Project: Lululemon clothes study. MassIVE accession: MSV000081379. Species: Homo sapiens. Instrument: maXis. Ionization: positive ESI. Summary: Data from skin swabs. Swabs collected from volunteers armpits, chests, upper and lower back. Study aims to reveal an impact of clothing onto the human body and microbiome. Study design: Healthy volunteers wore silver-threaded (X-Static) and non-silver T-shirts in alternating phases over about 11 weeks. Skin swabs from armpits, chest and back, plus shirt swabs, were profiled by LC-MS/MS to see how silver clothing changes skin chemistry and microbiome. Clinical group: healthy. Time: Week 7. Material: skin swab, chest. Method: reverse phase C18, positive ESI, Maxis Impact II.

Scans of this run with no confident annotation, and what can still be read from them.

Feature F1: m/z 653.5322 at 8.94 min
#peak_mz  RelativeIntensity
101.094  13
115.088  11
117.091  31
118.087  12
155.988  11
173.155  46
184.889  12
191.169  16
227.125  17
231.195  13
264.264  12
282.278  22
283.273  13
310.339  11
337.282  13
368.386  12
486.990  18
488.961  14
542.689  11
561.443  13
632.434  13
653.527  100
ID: By mass alone: 118.087 C5H12NO2+, 115.088 C5H11N2O+.

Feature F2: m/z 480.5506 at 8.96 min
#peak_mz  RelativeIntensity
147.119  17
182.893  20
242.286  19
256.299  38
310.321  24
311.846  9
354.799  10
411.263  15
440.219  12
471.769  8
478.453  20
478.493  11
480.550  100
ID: Best ion formula, uncertain: C33H70N+.

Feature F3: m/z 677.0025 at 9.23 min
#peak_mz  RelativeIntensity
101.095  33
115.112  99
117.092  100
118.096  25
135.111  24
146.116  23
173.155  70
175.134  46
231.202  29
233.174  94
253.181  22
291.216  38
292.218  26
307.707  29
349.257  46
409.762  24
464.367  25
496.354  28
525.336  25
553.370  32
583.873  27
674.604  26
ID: By mass alone: 135.111 C5H15N2O2+.

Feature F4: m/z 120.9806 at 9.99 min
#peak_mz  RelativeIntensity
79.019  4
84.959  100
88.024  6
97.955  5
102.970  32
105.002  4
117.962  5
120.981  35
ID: Neutral losses: H2O to 102.970, 2 H2O to 84.959.
